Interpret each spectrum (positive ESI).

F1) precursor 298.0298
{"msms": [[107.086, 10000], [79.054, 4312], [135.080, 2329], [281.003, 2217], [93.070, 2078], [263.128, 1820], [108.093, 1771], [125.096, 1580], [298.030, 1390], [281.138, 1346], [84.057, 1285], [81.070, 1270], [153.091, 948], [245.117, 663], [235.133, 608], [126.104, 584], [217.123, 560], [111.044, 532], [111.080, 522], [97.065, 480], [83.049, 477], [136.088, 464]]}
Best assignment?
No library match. Ranked ion formulas (unconfirmed): C13H13ClNO3S+ (77% of fragment height). Under C13H13ClNO3S+: fragments: 281.003 C13H10ClO3S+, 135.080 C9H11O+, 111.080 C7H11O+, 111.044 C6H7O2+, 107.086 C8H11+, 97.065 C6H9O+, 93.070 C7H9+, 83.049 C5H7O+, 81.070 C6H9+, 79.054 C6H7+. Neutral losses: NH3 to 281.003. Eluted at 5.5 min.

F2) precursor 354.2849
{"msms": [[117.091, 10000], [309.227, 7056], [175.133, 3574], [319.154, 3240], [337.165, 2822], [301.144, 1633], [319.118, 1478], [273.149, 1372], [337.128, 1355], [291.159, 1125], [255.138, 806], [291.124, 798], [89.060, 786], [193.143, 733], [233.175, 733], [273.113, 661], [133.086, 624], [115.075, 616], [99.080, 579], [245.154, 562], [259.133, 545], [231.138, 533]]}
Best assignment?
Likely formula C17H36O6 ([M+NH4]+, ion C17H40NO6+). Estimated probability 0.87. Eluted at 5.6 min.
Fragment ions: m/z 89.060 C4H9O2+; m/z 99.080 C6H11O+; m/z 115.075 C6H11O2+; m/z 117.091 C6H13O2+; m/z 133.086 C6H13O3+; m/z 175.133 C9H19O3+; m/z 193.143 C9H21O4+; m/z 309.227 C15H33O6+ (C2H7N lost)

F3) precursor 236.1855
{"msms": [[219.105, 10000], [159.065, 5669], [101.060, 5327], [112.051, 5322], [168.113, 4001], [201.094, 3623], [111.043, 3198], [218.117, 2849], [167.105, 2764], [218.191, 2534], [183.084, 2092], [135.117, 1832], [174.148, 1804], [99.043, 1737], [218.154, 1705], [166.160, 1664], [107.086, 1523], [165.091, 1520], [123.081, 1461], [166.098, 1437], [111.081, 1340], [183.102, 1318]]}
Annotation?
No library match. Formula: undetermined. By mass alone: 174.148 C9H20NO2+. Eluted at 5.6 min.

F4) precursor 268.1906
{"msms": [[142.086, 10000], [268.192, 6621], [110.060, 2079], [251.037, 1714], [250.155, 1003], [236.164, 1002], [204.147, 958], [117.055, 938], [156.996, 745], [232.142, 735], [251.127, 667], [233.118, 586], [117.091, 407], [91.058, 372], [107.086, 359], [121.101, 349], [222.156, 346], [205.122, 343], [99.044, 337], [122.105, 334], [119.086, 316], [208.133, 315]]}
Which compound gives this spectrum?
Likely formula C15H25NO3 ([M+H]+, ion C15H26NO3+). Estimated probability 0.84. Eluted at 5.6 min.
Fragment ions: m/z 110.060 C6H8NO+; m/z 117.055 C5H9O3+; m/z 117.091 C6H13O2+; m/z 142.086 C7H12NO2+; m/z 236.164 C14H22NO2+ (CH4O lost); m/z 268.192 C15H26NO3+ precursor

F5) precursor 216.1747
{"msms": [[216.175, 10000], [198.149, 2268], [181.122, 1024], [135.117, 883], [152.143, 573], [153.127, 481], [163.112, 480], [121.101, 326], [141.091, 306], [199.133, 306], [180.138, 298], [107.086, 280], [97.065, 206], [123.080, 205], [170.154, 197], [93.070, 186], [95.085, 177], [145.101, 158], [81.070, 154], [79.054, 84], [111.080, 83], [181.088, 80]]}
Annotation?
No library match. Formula: undetermined. By mass alone: 145.101 C11H13+, 135.117 C10H15+, 121.101 C9H13+, 107.086 C8H11+, 95.085 C7H11+, 93.070 C7H9+, 81.070 C6H9+. Eluted at 5.9 min.

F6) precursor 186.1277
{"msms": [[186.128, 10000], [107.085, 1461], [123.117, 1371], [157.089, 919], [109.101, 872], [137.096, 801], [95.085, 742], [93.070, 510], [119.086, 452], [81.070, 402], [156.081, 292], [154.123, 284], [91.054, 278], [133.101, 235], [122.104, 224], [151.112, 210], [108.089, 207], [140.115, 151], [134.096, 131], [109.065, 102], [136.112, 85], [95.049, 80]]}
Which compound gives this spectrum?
Likely formula C13H15N ([M+H]+, ion C13H16N+). Estimated probability 0.85. Eluted at 6.0 min.
Fragment ions: m/z 81.070 C6H9+; m/z 91.054 C7H7+ (C6H9N lost); m/z 93.070 C7H9+ (C6H7N lost); m/z 95.085 C7H11+ (C6H5N lost); m/z 107.085 C8H11+ (C5H5N lost); m/z 109.101 C8H13+ (C5H3N lost); m/z 119.086 C9H11+ (C4H5N lost); m/z 133.101 C10H13+ (C3H3N lost); m/z 134.096 C9H12N+ (C4H4 lost); m/z 136.112 C9H14N+ (C4H2 lost); m/z 156.081 C11H10N+ (C2H6 lost); m/z 157.089 C11H11N+•; m/z 186.128 C13H16N+ precursor

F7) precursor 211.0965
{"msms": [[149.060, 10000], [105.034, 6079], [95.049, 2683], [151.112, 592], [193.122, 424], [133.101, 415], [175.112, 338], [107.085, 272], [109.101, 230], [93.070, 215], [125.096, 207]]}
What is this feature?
Tentatively 2-(2-Hydroxyethoxy)ethyl benzoate, O=C(OCCOCCO)c1ccccc1 or a related isomer (C11H14O4, [M+H]+). Estimated probability 0.52. Eluted at 6.0 min.
Possible structures for C11H14O4 [M+H]+ (probability): 2-(2-Hydroxyethoxy)ethyl benzoate, O=C(OCCOCCO)c1ccccc1: 34%; other: 66%
Fragment ions: m/z 95.049 C6H7O+; m/z 105.034 C7H5O+; m/z 133.101 C10H13+ (CH2O4 lost); m/z 149.060 C9H9O2+ (C2H6O2 lost)

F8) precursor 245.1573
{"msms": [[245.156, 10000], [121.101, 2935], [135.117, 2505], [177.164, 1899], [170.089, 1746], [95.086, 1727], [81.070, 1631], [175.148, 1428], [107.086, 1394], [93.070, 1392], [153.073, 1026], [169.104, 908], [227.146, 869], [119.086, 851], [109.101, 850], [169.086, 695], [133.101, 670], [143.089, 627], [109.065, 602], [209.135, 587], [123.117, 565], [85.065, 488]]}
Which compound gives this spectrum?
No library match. Ranked ion formulas (unconfirmed): C13H25O2S+ (81% of fragment height). Under C13H25O2S+: main product ions: 227.146 C13H23OS+, 209.135 C13H21S+, 177.164 C13H21+, 175.148 C13H19+, 169.104 C10H17S+, 143.089 C8H15S+, 135.117 C10H15+, 133.101 C10H13+, 123.117 C9H15+, 121.101 C9H13+, 119.086 C9H11+, 109.101 C8H13+, 109.065 C7H9O+, 107.086 C8H11+, 95.086 C7H11+, 93.070 C7H9+, 85.065 C5H9O+, 81.070 C6H9+. Neutral losses: H2O to 227.146, 2 H2O to 209.135. Eluted at 6.1 min.

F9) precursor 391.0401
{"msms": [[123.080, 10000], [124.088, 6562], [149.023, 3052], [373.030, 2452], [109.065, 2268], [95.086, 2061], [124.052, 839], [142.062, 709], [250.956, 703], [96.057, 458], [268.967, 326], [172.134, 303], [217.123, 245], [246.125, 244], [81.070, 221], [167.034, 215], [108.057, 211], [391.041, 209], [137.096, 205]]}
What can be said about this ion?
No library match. Ranked ion formulas (unconfirmed): C12H17NaO11P+ (88% of fragment height); C19H16ClO5S+ (88% of fragment height). Neutral losses: H2O to 373.030. By mass alone: 123.080 C8H11O+, 109.065 C7H9O+, 95.086 C7H11+. Eluted at 6.2 min.

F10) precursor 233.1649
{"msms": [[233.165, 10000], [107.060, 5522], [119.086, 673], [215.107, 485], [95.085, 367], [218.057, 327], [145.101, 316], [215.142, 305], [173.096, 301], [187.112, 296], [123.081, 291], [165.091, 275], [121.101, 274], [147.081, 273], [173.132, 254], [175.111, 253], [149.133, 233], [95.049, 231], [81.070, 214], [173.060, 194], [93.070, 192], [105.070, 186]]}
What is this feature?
Best ion formula, uncertain: C14H21N2O+. Estimated probability 0.75. Eluted at 6.3 min.
Fragment ions: m/z 95.049 C6H7O+; m/z 95.085 C7H11+; m/z 107.060 C6H7N2+; m/z 119.086 C9H11+; m/z 121.101 C9H13+; m/z 123.081 C8H11O+; m/z 145.101 C11H13+ (C3H8N2O lost); m/z 147.081 C10H11O+ (C4H10N2 lost); m/z 149.133 C11H17+ (C3H4N2O lost); m/z 173.096 C12H13O+ (C2H8N2 lost); m/z 173.132 C13H17+ (CH4N2O lost); m/z 175.111 C12H15O+ (C2H6N2 lost); m/z 187.112 C13H15O+ (CH6N2 lost); m/z 233.165 C14H21N2O+ precursor

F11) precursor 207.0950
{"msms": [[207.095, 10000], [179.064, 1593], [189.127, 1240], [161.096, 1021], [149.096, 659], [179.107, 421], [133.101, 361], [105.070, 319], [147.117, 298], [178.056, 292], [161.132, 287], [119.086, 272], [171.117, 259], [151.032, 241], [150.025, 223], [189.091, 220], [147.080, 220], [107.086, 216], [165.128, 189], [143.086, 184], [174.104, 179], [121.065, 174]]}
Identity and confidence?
Best ion formula, uncertain: C11H15N2S+. Eluted at 6.4 min.

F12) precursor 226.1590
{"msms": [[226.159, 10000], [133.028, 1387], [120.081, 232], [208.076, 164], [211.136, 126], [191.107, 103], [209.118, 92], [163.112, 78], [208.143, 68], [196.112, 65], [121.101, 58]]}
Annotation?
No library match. Formula: undetermined. By mass alone: 120.081 C8H10N+. Eluted at 6.4 min.

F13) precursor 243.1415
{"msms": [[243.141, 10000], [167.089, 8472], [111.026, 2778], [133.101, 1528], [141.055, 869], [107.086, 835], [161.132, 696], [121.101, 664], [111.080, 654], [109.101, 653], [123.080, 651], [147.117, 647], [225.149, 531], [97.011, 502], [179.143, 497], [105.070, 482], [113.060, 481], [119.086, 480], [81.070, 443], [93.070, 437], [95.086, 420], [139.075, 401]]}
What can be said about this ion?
Best ion formula, uncertain: C13H23O2S+. A better scan would help confirm this. Estimated probability 0.86. Eluted at 6.5 min.
Fragment ions: m/z 81.070 C6H9+; m/z 93.070 C7H9+; m/z 95.086 C7H11+; m/z 97.011 C5H5S+; m/z 105.070 C8H9+; m/z 107.086 C8H11+; m/z 109.101 C8H13+; m/z 111.026 C6H7S+; m/z 111.080 C7H11O+; m/z 113.060 C6H9O2+; m/z 119.086 C9H11+; m/z 121.101 C9H13+; m/z 123.080 C8H11O+; m/z 133.101 C10H13+; m/z 139.075 C8H11O2+; m/z 147.117 C11H15+ (C2H8O2S lost); m/z 161.132 C12H17+ (CH6O2S lost); m/z 167.089 C10H15S+ (C3H8O2 lost); m/z 179.143 C12H19O+ (CH4OS lost); m/z 243.141 C13H23O2S+ precursor

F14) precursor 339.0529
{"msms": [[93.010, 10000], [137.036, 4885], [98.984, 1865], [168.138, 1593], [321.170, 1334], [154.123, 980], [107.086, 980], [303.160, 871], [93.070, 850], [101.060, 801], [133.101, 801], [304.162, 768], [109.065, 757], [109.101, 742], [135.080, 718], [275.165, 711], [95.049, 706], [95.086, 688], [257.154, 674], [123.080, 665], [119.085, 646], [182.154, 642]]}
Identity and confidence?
Best ion formula, uncertain: C11H22Cl3O5+. Estimated probability 0.64. Eluted at 6.5 min.
Possible structures for C11H21Cl3O5 [M+H]+ (probability): OC(CCl)COCCOCC(CCl)OCC(O)CCl: 12%; other: 88%
Fragment ions: m/z 93.010 C3H6ClO+; m/z 93.070 C7H9+; m/z 95.049 C6H7O+; m/z 95.086 C7H11+; m/z 98.984 CH4ClO3+; m/z 101.060 C5H9O2+; m/z 107.086 C8H11+; m/z 109.065 C7H9O+; m/z 109.101 C8H13+; m/z 119.085 C9H11+; m/z 123.080 C8H11O+; m/z 133.101 C10H13+; m/z 135.080 C9H11O+; m/z 137.036 C5H10ClO2+

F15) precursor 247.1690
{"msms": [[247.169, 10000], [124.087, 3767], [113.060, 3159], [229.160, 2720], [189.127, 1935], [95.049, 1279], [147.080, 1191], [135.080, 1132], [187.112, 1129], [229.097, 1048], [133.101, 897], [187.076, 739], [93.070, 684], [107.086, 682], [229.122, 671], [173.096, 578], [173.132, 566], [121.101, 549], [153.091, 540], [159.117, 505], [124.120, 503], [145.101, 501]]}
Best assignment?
The ion is C16H23O2+. Estimated probability 0.99. Eluted at 6.6 min.
Fragment ions: m/z 93.070 C7H9+; m/z 95.049 C6H7O+; m/z 107.086 C8H11+; m/z 113.060 C6H9O2+; m/z 121.101 C9H13+; m/z 133.101 C10H13+; m/z 135.080 C9H11O+; m/z 145.101 C11H13+; m/z 147.080 C10H11O+; m/z 153.091 C9H13O2+ (C7H10 lost); m/z 159.117 C12H15+ (C4H8O2 lost); m/z 173.096 C12H13O+ (C4H10O lost); m/z 173.132 C13H17+ (C3H6O2 lost); m/z 187.112 C13H15O+ (C3H8O lost); m/z 189.127 C13H17O+ (C3H6O lost); m/z 229.160 C16H21O+ (H2O lost); m/z 247.169 C16H23O2+ precursor

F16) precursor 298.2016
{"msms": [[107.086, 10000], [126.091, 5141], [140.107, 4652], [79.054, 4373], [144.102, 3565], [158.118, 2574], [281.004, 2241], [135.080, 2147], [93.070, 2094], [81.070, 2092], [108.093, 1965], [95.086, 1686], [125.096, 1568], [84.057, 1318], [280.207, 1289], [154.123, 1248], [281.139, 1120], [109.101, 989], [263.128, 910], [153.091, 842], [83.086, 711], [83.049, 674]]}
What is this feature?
Best ion formula, uncertain: C16H28NO4+. Estimated probability 0.86. Eluted at 6.6 min.
Fragment ions: m/z 79.054 C6H7+; m/z 81.070 C6H9+; m/z 83.049 C5H7O+; m/z 83.086 C6H11+; m/z 93.070 C7H9+; m/z 95.086 C7H11+; m/z 107.086 C8H11+; m/z 109.101 C8H13+; m/z 125.096 C8H13O+; m/z 135.080 C9H11O+; m/z 153.091 C9H13O2+; m/z 154.123 C9H16NO+; m/z 158.118 C8H16NO2+

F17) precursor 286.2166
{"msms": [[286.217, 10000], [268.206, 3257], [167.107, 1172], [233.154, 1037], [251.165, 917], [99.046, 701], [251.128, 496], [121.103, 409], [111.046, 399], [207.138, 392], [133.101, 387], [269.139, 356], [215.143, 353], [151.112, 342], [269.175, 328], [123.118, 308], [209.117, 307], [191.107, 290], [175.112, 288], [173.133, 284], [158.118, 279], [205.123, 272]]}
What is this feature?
Best ion formula, uncertain: C19H28NO+. Eluted at 6.6 min.

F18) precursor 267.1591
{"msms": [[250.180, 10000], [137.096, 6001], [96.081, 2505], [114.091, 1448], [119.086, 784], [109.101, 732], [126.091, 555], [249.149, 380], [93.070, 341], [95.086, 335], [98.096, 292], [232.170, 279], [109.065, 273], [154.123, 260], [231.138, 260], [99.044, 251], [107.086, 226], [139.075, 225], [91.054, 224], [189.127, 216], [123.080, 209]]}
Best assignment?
Likely formula C15H22O4 ([M+H]+, ion C15H23O4+). Much of the strong signal is not assigned to this ion. Eluted at 6.7 min.

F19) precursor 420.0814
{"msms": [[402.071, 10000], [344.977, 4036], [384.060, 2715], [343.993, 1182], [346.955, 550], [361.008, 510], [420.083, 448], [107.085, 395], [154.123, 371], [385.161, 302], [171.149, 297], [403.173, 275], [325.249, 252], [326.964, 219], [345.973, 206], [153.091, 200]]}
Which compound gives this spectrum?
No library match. Ranked ion formulas (unconfirmed): C18H20ClNNaO7+ (52% of fragment height). Neutral losses: H2O to 402.071, 2 H2O to 384.060. Eluted at 6.8 min.

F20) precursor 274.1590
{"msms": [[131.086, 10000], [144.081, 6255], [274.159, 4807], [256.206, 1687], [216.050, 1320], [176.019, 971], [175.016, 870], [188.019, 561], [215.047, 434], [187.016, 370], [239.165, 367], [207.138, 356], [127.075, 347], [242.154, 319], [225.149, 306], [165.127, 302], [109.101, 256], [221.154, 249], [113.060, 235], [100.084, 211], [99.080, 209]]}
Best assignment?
Likely formula C20H19N ([M+H]+, ion C20H20N+). Estimated probability 0.75. Eluted at 6.9 min.
Fragment ions: m/z 131.086 C10H11+; m/z 144.081 C10H10N+; m/z 274.159 C20H20N+ precursor

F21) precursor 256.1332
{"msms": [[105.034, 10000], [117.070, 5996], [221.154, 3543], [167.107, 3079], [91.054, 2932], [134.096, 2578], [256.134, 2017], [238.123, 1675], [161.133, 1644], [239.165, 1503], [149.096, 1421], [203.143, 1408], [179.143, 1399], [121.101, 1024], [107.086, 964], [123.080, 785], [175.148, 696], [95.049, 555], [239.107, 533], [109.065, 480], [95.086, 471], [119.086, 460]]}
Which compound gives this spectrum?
Likely N-Benzoyl-L-phenylalaninol, O=C(NC(CO)Cc1ccccc1)c1ccccc1 or a close isomer (C16H17NO2, [M+H]+). Likely class: Benzene and substituted derivatives. Estimated probability 0.70. Eluted at 6.9 min.
Possible structures for C16H17NO2 [M+H]+ (probability): N-Benzoyl-L-phenylalaninol, O=C(NC(CO)Cc1ccccc1)c1ccccc1: 22%; other: 78%
Fragment ions: m/z 91.054 C7H7+; m/z 95.049 C6H7O+; m/z 95.086 C7H11+; m/z 105.034 C7H5O+; m/z 107.086 C8H11+; m/z 109.065 C7H9O+; m/z 117.070 C9H9+; m/z 119.086 C9H11+; m/z 121.101 C9H13+; m/z 123.080 C8H11O+; m/z 134.096 C9H12N+; m/z 149.096 C10H13O+; m/z 167.107 C10H15O2+ (C6H3N lost); m/z 238.123 C16H16NO+ (H2O lost); m/z 239.107 C16H15O2+ (NH3 lost); m/z 256.134 C16H18NO2+ precursor

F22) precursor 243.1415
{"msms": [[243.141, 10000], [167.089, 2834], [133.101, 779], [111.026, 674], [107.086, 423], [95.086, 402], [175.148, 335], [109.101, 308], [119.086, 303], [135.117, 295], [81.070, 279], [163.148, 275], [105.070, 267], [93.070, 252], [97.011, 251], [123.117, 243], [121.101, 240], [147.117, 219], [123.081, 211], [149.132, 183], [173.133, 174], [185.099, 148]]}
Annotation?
Best ion formula, uncertain: C13H23O2S+. A better scan would help confirm this. Estimated probability 0.82. Eluted at 6.9 min.
Fragment ions: m/z 81.070 C6H9+; m/z 93.070 C7H9+; m/z 95.086 C7H11+; m/z 97.011 C5H5S+; m/z 105.070 C8H9+; m/z 107.086 C8H11+; m/z 109.101 C8H13+; m/z 111.026 C6H7S+; m/z 119.086 C9H11+; m/z 121.101 C9H13+; m/z 123.081 C8H11O+; m/z 123.117 C9H15+; m/z 133.101 C10H13+; m/z 135.117 C10H15+; m/z 147.117 C11H15+ (C2H8O2S lost); m/z 149.132 C11H17+ (C2H6O2S lost); m/z 163.148 C12H19+ (CH4O2S lost); m/z 167.089 C10H15S+ (C3H8O2 lost); m/z 173.133 C13H17+ (H6O2S lost); m/z 175.148 C13H19+ (H4O2S lost); m/z 185.099 C10H17OS+ (C3H6O lost); m/z 243.141 C13H23O2S+ precursor

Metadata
Source given for the study: environmental samples
MS platform: Q Exactive
Study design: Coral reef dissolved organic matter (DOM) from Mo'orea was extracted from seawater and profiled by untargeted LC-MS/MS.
Method: Q Exactive LC-MS/MS, PPL extract
Material: seawater DOM (PPL extract)
Setting: coral reef, Mo'orea
Dataset: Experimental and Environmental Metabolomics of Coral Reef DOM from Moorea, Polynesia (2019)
